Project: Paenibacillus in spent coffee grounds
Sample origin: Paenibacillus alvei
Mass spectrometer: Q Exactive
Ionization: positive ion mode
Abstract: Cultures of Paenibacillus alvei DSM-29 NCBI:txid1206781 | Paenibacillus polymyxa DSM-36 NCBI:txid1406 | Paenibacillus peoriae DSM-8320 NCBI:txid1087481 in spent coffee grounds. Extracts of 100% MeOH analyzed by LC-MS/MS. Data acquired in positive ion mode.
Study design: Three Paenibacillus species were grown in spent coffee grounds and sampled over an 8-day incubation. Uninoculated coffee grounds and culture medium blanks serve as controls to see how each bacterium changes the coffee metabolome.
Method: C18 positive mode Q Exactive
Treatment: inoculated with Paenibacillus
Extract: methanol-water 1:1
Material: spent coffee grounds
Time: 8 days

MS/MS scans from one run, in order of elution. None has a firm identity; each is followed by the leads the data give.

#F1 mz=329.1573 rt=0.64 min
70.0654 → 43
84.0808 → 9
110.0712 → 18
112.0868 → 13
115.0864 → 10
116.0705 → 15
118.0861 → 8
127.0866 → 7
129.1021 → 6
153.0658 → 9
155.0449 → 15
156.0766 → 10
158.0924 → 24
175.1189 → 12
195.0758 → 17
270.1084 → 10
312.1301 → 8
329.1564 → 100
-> C12H21N6O5+; most likely C12H20N6O5 as [M+H]+. No structure assigned. (p = 0.89)

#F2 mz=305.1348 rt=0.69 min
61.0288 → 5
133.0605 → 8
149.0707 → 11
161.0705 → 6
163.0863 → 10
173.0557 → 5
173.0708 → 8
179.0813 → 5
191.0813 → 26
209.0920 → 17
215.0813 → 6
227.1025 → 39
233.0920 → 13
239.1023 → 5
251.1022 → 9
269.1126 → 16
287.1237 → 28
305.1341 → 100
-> [M+H]+ of C12H20N2O7; probably Deoxyfructosazine, OCC(O)C(O)Cc1cnc(C(O)C(O)C(O)CO)cn1 or a near isomer. Class: Diazines. (p = 0.73).
Candidates for C12H20N2O7 [M+H]+, with the chance of each: Deoxyfructosazine, OCC(O)C(O)Cc1cnc(C(O)C(O)C(O)CO)cn1, p=0.11; OCC(O)C(O)Cc1cncc(C(O)C(O)C(O)CO)n1, p=0.11; other, p=0.78

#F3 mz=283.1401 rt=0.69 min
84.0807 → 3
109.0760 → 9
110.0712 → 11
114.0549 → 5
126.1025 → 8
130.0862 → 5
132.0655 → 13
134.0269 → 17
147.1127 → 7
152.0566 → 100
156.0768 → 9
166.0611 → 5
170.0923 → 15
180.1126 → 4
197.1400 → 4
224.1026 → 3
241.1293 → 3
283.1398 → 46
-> C12H19N4O4+; most likely C12H18N4O4 as [M+H]+. No structure assigned.

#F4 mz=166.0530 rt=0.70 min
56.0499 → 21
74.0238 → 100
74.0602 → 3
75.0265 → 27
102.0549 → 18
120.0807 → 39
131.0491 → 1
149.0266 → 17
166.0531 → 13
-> Likely Methionine sulfoxide, C[S+]([O-])CCC(N)C(=O)O (C5H11NO3S, [M+H]+). Class: Carboxylic acids and derivatives. (p = 0.87).
Candidates for C5H11NO3S [M+H]+, with the chance of each: Methionine sulfoxide, C[S+]([O-])CCC(N)C(=O)O, p=0.87; other, p=0.13

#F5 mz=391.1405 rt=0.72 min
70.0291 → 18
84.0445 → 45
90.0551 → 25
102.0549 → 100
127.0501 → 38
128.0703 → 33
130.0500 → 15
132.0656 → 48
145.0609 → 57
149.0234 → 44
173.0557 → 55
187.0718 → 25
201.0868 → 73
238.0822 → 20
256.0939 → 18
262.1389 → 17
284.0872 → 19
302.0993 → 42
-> Unassigned.

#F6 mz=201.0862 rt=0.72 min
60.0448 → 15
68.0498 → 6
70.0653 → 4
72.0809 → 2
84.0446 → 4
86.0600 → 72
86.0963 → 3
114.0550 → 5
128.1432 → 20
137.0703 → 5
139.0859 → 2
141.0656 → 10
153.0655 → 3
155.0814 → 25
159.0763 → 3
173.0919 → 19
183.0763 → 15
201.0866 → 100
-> C8H13N2O4+; most likely C8H12N2O4 as [M+H]+. No structure assigned. Class: Carboxylic acids and derivatives. (p = 0.83).
Candidates, with the chance of each: O=C1C(CO)N=C(O)C2CC(O)CN12 as [M+H]+, p=0.27; 1-acetyl-3-(hydroxymethyl)-6-methylpiperazine-2,5-dione, CC(=O)N1C(=O)C(CO)NC(=O)C1C as [M+H]+, p=0.04; Serinyl-Hydroxyproline, NC(CO)C(=O)N1CC(O)CC1C(=O)O as [M+H-H2O]+, p=0.04; Hydroxyprolyl-Serine, O=C(O)C(CO)NC(=O)C1CC(O)CN1 as [M+H-H2O]+, p=0.03; other, p=0.62

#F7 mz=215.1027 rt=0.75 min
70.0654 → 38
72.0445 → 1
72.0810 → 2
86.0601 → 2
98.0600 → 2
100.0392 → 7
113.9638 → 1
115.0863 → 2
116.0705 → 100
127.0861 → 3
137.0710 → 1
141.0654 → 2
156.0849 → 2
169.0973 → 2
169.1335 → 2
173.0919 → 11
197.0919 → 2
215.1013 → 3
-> [M+H]+ of C9H14N2O4; probably 1-(2-acetamidoacetyl)pyrrolidine-2-carboxylic acid, CC(=O)NCC(=O)N1CCCC1C(=O)O or a near isomer. Class: Carboxylic acids and derivatives. (p = 0.76).
Candidates for C9H14N2O4 [M+H]+, with the chance of each: 1-(2-acetamidoacetyl)pyrrolidine-2-carboxylic acid, CC(=O)NCC(=O)N1CCCC1C(=O)O, p=0.76; other, p=0.24

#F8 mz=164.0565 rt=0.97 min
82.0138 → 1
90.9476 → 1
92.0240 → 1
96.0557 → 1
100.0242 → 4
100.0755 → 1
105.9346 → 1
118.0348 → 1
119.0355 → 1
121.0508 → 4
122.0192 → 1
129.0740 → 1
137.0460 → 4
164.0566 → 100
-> Tentatively Pterin, Nc1nc(O)c2nccnc2n1 (C6H5N5O, [M+H]+). (p = 0.63).
Candidates for C6H5N5O [M+H]+, with the chance of each: Pterin, Nc1nc(O)c2nccnc2n1, p=0.63; 6-imino-1-methylpurin-2-one, CN1C(=N)C2=NC=NC2=NC1=O, p=0.05; N(2)-methylguanine, CNC1=NC(=O)C2=NC=NC2=N1, p=0.03; other, p=0.29

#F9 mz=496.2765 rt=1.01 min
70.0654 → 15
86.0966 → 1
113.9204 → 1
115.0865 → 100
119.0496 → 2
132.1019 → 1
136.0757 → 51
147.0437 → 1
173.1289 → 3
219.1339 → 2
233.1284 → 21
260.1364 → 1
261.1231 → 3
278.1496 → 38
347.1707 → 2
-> Unassigned.

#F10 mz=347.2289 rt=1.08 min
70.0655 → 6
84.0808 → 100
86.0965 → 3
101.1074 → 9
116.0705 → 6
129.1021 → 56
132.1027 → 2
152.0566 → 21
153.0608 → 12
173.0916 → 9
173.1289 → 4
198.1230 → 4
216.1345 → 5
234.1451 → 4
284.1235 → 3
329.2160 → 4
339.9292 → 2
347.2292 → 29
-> [M+H]+ of C15H30N4O5; a weak lead is Lys-Leu-Ser, CC(C)CC(NC(=O)C(N)CCCCN)C(=O)NC(CO)C(=O)O or something close to it. Class: Polypeptides. (p = 0.51).
Candidates for C15H30N4O5 [M+H]+, with the chance of each: Lys-Leu-Ser, CC(C)CC(NC(=O)C(N)CCCCN)C(=O)NC(CO)C(=O)O, p=0.20; Lys-Ile-Ser, CCC(C)C(NC(=O)C(N)CCCCN)C(=O)NC(CO)C(=O)O, p=0.05; other, p=0.75

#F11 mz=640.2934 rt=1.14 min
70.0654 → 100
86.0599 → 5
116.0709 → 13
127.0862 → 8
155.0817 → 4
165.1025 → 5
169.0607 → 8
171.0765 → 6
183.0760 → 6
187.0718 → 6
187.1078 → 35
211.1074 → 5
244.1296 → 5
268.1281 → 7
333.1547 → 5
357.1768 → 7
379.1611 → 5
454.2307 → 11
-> No annotation.

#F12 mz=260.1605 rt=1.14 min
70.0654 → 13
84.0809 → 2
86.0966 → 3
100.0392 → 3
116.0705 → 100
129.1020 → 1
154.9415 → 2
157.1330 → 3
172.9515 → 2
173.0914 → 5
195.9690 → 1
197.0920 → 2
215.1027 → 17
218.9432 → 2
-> Tentative composition C11H22N3O4+. Class: Carboxylic acids and derivatives. (p = 0.68)

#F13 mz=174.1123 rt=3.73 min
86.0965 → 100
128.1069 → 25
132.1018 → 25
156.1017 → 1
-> [M+H]+ of C8H15NO3; a weak lead is N-acetyl-l-leucine, CC(=O)NC(CC(C)C)C(=O)O or something close to it. Class: Carboxylic acids and derivatives. (p = 0.63).
Candidates for C8H15NO3 [M+H]+, with the chance of each: N-acetyl-l-leucine, CC(=O)NC(CC(C)C)C(=O)O, p=0.63; N-Acetyl-allo-isoleucine, CCC(C)C(NC(C)=O)C(=O)O, p=0.06; N-acetyl-d-norleucine, CCCCC(NC(C)=O)C(=O)O, p=0.06; other, p=0.25

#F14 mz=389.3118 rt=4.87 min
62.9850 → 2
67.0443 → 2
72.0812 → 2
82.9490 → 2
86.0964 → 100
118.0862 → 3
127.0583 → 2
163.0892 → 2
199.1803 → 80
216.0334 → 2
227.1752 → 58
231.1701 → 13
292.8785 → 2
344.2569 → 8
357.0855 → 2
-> C19H41N4O4+; most likely C19H37N3O4 as [M+NH4]+. No structure assigned. Class: Polypeptides. (p = 0.86)

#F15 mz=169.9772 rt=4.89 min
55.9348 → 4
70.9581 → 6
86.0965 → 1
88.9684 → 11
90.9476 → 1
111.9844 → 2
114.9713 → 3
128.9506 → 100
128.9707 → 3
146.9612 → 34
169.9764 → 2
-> Reads as inorganic or metal-containing ion. (p = 0.80)

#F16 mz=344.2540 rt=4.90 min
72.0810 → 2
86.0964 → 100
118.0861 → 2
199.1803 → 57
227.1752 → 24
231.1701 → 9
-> [M+H]+ of C17H33N3O4; a weak lead is Leu-Ile-Val, CCC(C)C(NC(=O)C(N)CC(C)C)C(=O)NC(C(=O)O)C(C)C or something close to it. (p = 0.52).
Candidates for C17H33N3O4 [M+H]+, with the chance of each: Ile-Ile-Val, CCC(C)C(N)C(=O)NC(C(=O)NC(C(=O)O)C(C)C)C(C)CC, p=0.18; Leu-Ile-Val, CCC(C)C(NC(=O)C(N)CC(C)C)C(=O)NC(C(=O)O)C(C)C, p=0.07; Ile-Leu-Val, CCC(C)C(N)C(=O)NC(CC(C)C)C(=O)NC(C(=O)O)C(C)C, p=0.07; Leu-Leu-Val, CC(C)CC(N)C(=O)NC(CC(C)C)C(=O)NC(C(=O)O)C(C)C, p=0.05; other, p=0.63

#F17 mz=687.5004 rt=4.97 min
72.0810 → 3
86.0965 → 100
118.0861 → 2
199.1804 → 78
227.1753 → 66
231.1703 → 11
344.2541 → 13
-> Tentative composition C34H67N6O8+. (p = 0.79).
Candidates for C17H33N3O4 [2M+H]+, with the chance of each: Leu-Leu-Val, CC(C)CC(N)C(=O)NC(CC(C)C)C(=O)NC(C(=O)O)C(C)C, p=0.10; Leu-Ile-Val, CCC(C)C(NC(=O)C(N)CC(C)C)C(=O)NC(C(=O)O)C(C)C, p=0.03; Ile-Leu-Val, CCC(C)C(N)C(=O)NC(CC(C)C)C(=O)NC(C(=O)O)C(C)C, p=0.03; other, p=0.84

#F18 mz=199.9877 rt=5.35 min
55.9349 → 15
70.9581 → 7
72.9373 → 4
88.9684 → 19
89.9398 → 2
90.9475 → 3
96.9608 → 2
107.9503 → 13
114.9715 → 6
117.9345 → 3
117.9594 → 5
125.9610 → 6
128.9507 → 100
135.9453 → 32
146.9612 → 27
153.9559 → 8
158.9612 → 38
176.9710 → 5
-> Reads as inorganic or metal-containing ion. (p = 0.80)

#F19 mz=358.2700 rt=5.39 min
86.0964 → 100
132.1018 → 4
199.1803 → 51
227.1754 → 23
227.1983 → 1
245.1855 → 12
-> C18H36N3O4+; most likely C18H35N3O4 as [M+H]+. No structure assigned. (p = 0.99).
Candidates for C18H35N3O4 [M+H]+, with the chance of each: Leu-leu-leu, CC(C)CC(N)C(=O)NC(CC(C)C)C(=O)NC(CC(C)C)C(=O)O, p=0.15; Ile-Ile-Ile, CCC(C)C(N)C(=O)NC(C(=O)NC(C(=O)O)C(C)CC)C(C)CC, p=0.04; other, p=0.81

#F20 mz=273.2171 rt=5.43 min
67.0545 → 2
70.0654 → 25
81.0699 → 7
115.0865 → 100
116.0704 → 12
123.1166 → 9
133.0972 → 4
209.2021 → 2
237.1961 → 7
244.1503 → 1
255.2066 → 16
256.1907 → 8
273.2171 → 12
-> Tentatively Ornithine-C9:0, CCCCCCCCC(=O)NC(CCCN)C(=O)O (C14H28N2O3, [M+H]+). Class: Carboxylic acids and derivatives. (p = 0.62).
Candidates for C14H28N2O3 [M+H]+, with the chance of each: Ornithine-C9:0, CCCCCCCCC(=O)NC(CCCN)C(=O)O, p=0.62; other, p=0.38

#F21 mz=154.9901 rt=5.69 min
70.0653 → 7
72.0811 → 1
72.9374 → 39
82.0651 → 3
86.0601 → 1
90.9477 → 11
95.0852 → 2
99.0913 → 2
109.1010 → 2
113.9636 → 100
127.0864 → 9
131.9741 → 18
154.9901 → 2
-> Reads as inorganic or metal-containing ion. (p = 0.80)

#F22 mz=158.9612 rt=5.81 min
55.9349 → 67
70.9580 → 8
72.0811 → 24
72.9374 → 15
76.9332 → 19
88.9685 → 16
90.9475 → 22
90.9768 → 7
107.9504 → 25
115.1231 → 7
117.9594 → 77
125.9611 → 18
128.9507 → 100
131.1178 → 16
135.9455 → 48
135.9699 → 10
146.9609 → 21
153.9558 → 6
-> Reads as inorganic or metal-containing ion. (p = 0.80)

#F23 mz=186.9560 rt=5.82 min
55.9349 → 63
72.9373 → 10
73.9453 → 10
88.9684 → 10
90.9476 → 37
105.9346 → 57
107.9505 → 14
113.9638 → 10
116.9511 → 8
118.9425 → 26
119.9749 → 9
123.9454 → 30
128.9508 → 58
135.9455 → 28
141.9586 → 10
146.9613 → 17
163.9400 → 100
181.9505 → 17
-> Reads as inorganic or metal-containing ion. (p = 0.80)

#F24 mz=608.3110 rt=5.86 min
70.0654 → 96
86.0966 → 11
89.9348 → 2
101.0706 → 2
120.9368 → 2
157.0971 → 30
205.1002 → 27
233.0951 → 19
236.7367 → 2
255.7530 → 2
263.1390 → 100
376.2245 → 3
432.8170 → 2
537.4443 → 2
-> Unknown.

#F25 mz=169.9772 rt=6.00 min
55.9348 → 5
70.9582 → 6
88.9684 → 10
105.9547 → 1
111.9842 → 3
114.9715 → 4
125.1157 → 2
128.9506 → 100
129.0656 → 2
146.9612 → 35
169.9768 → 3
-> Reads as inorganic or metal-containing ion. (p = 0.80)
